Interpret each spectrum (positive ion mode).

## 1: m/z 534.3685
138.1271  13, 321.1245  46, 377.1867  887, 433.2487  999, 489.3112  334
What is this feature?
Losses from the precursor: C2H7N to 489.3112. Tentative formulas, best first: C31H53NO4P+ (score 0.26, explains 100%). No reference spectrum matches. Retention time: 1977 s.

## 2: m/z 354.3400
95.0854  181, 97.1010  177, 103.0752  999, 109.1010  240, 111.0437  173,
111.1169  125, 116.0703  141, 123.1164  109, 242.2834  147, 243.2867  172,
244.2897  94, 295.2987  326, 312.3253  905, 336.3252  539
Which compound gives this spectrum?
Small ions: 123.1164 C9H15+, 116.0703 C5H10NO2+, 111.1169 C8H15+, 109.1010 C8H13+, 97.1010 C7H13+, 95.0854 C7H11+. No confident formula. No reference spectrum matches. Retention time: 1960 s.

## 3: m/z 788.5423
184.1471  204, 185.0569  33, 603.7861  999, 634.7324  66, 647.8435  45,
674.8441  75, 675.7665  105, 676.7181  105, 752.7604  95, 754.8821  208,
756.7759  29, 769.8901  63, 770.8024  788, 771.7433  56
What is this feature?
Ion formula probably C42H79NO10P+. Some main peaks are unassigned, so the spectrum may be mixed. Retention time: 2007 s.

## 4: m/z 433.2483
95.0854  24, 97.1010  17, 98.9840  68 [H4O4P+], 109.1009  32, 111.1163  17,
121.1011  18, 123.1165  33, 149.0593  19, 265.0619  61 [C13H14O4P+], 321.1241  395 [C17H22O4P+],
361.3558  39, 375.3265  17, 377.1868  999 [C21H30O4P+ (loss of C4H8)], 433.2432  47
Best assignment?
C25H38O4P+; most likely C25H37O4P as [M+H]+. No structure assigned. Confidence 0.85. Retention time: 1978 s.

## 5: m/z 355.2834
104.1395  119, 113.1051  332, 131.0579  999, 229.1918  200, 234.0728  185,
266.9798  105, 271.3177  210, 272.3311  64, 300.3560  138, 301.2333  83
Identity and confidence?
Ion formula probably C21H39O4+. This scan alone may not settle the call. Some main peaks are unassigned, so the spectrum may be mixed. Retention time: 1959 s.

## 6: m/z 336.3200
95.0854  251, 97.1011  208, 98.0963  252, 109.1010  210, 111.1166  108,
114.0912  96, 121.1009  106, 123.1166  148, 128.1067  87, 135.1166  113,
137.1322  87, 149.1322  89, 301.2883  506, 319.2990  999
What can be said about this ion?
Small ions: 135.1166 C10H15+, 123.1166 C9H15+, 121.1009 C9H13+, 111.1166 C8H15+, 109.1010 C8H13+, 98.0963 C6H12N+, 97.1011 C7H13+, 95.0854 C7H11+. No confident formula. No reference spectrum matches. Retention time: 2002 s.

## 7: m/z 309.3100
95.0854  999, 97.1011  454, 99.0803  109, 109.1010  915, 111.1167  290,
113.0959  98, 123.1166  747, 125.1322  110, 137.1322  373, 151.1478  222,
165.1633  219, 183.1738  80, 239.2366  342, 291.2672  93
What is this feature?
Small ions: 109.1010 C8H13+, 97.1011 C7H13+, 95.0854 C7H11+. No confident formula. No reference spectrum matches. Retention time: 1958 s.

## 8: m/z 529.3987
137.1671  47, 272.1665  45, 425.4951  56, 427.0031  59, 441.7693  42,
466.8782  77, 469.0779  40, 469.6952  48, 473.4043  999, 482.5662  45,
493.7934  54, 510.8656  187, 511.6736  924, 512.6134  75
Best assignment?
Ion formula probably C32H53N2O4+. Some main peaks are unassigned, so the spectrum may be mixed. Retention time: 1982 s.

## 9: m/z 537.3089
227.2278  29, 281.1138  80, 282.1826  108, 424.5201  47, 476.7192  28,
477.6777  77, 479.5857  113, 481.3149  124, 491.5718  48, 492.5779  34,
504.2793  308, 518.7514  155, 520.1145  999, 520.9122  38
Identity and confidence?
Ion formula probably C31H47NaO4P+. Another ion of the same compound would help confirm this. Retention time: 1999 s.

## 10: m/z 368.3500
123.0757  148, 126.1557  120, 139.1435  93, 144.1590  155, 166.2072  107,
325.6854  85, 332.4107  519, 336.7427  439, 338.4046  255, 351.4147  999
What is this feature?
Ion formula probably C23H46NO2+. Some main peaks are unassigned, so the spectrum may be mixed. Retention time: 2027 s.

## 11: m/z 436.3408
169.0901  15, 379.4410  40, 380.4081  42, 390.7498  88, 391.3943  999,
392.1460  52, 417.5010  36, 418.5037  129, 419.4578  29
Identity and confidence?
Ion formula probably C26H46NO4+. This scan alone may not settle the call. Some main peaks are unassigned, so the spectrum may be mixed. Retention time: 2031 s.

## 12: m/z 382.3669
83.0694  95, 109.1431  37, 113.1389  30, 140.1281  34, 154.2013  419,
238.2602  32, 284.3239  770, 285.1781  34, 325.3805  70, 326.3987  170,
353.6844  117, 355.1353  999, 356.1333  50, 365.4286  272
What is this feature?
Ion formula C24H48NO2+; adduct and structure open. This scan alone may not settle the call. Some main peaks are unassigned, so the spectrum may be mixed. Retention time: 2006 s.

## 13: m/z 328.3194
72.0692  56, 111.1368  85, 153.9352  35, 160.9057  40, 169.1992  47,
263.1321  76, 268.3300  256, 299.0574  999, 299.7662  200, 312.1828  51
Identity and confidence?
Ion formula C20H42NO2+; adduct and structure open. Some main peaks are unassigned, so the spectrum may be mixed. Retention time: 1956 s.

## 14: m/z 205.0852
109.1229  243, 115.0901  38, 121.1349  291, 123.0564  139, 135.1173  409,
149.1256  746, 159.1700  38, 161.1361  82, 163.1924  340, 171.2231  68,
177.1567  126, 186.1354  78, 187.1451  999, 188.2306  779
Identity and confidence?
Ion formula C12H13O3+; adduct and structure open. This scan alone may not settle the call. Some main peaks are unassigned, so the spectrum may be mixed. Retention time: 1967 s.

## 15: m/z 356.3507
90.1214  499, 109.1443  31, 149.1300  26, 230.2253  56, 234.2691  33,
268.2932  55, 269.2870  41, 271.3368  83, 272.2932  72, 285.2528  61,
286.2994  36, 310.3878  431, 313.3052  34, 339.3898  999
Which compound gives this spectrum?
Ion formula probably C22H46NO2+. Some main peaks are unassigned, so the spectrum may be mixed. Retention time: 2021 s.

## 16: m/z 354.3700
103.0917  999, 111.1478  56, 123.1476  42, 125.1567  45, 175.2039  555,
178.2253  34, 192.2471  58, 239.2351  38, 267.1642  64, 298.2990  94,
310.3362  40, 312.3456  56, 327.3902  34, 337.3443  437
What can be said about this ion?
Ion formula probably C23H48NO+. This scan alone may not settle the call. Some main peaks are unassigned, so the spectrum may be mixed. Retention time: 2021 s.

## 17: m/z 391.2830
95.0854  819 [C7H11+], 97.1010  662 [C7H13+], 109.1010  917 [C8H13+], 110.0598  570, 111.1165  693 [C8H15+],
121.1010  533 [C9H13+], 123.1165  835 [C9H15+], 137.1323  527 [C10H17+], 149.0230  691 [C8H5O3+], 175.1477  658 [C13H19+],
235.1661  999, 236.2000  601, 264.1949  842, 307.1852  639
Best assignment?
C24H39O4+; most likely C24H38O4 as [M+H]+. No structure assigned. Confidence 0.77. Retention time: 1966 s.

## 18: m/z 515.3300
227.2001  159, 347.1399  93 [C19H24O4P+], 403.2026  999 [C23H32O4P+], 441.2550  15, 459.2647  772 [C27H40O4P+ (loss of C4H8)],
515.3270  173 [C31H48O4P+ (precursor)]
What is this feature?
C31H48O4P+; most likely C31H47O4P as [M+H]+. No structure assigned. Confidence 0.85. Retention time: 1982 s.

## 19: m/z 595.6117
123.0796  89 [C8H11O+], 125.1512  61, 138.1265  57 [C9H16N+], 140.1433  128 [C9H18N+], 209.0804  59,
298.3097  999 [C19H40NO+], 311.2933  76 [C20H39O2+], 312.2971  86, 325.1609  270, 326.3256  64,
443.4230  57, 465.2584  101, 550.9274  57, 577.5403  94
What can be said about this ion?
Ion formula probably C38H79N2O2+. Confidence 0.73. Retention time: 1992 s.

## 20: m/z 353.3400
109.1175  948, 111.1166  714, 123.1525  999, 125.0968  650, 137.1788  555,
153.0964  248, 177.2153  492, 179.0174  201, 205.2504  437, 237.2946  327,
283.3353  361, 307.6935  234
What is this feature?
Ion formula C23H45O2+; adduct and structure open. This scan alone may not settle the call. Some main peaks are unassigned, so the spectrum may be mixed. Retention time: 2026 s.

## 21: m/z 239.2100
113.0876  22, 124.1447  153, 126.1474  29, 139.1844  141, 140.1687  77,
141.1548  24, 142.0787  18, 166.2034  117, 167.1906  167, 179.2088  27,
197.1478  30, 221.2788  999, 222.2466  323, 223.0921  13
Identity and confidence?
Ion formula C14H27N2O+; adduct and structure open. This scan alone may not settle the call. Some main peaks are unassigned, so the spectrum may be mixed. Retention time: 2013 s.

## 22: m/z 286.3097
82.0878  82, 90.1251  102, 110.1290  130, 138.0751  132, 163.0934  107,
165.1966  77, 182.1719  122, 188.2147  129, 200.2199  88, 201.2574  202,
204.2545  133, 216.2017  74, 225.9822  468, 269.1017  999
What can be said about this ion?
Ion formula probably C18H40NO+. This scan alone may not settle the call. Some main peaks are unassigned, so the spectrum may be mixed. Retention time: 2030 s.

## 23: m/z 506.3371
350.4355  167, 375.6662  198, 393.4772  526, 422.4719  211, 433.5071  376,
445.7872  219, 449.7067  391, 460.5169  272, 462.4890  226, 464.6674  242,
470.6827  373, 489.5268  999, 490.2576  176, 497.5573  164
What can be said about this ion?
Ion formula probably C29H49NO4P+. Another ion of the same compound would help confirm this. Retention time: 1979 s.

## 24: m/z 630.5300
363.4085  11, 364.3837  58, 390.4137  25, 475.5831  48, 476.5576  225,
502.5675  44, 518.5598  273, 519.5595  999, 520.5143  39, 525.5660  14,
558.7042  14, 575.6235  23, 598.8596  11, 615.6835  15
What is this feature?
Likely inorganic or metal-containing ion. This scan alone may not settle the call. Confidence 0.66. Retention time: 1970 s.

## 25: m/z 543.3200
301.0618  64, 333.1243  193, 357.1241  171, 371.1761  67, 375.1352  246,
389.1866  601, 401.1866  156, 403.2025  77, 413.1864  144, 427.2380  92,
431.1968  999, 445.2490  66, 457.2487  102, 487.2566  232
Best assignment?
Losses from the precursor: C4H8 to 487.2566. Tentative formulas, best first: C32H48O5P+ (score 0.09, explains 98%). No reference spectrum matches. Retention time: 1975 s.

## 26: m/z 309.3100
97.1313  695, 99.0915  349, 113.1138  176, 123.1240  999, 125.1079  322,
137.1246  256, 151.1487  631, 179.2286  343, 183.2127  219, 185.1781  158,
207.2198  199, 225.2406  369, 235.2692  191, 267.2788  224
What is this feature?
Small ions: 99.0915 C5H11N2+. No confident formula. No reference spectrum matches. Retention time: 2023 s.

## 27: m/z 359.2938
97.1011  13 [C7H13+], 111.1167  15 [C8H15+], 135.0801  21 [C9H11O+], 149.0593  77 [C9H9O2+], 173.0954  17 [C12H13O+],
187.1114  33 [C13H15O+], 191.1063  34 [C12H15O2+], 191.1790  13 [C14H23+], 201.1269  135 [C14H17O+], 215.1426  214 [C15H19O+],
219.1373  18 [C14H19O2+], 233.1530  20 [C15H21O2+], 341.2835  13 [C24H37O+ (loss of H2O)], 359.2935  999 [C24H39O2+ (precursor)]
Identity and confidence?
Ion formula probably C24H39O2+. The call may need more than this one scan. Confidence 0.54. Retention time: 2026 s.

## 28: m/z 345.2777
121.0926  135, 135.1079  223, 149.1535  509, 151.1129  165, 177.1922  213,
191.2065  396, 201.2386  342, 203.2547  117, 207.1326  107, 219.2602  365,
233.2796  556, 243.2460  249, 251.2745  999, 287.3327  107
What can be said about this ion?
Ion formula probably C23H37O2+. Some main peaks are unassigned, so the spectrum may be mixed. Retention time: 2012 s.

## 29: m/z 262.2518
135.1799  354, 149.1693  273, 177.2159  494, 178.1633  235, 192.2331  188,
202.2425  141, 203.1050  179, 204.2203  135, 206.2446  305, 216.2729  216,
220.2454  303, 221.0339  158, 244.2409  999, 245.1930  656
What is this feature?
Ion formula probably C18H32N+. This scan alone may not settle the call. Retention time: 1971 s.

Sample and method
Species: Homo sapiens
MS platform: LTQ Orbitrap Velos
Preparation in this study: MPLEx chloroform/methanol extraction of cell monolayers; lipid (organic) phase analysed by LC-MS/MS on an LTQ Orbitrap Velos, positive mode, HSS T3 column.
Treatment: mock infection
Time: 0 h
Method: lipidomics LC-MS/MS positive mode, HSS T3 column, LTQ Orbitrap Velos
Material: primary human airway epithelial cells
Study: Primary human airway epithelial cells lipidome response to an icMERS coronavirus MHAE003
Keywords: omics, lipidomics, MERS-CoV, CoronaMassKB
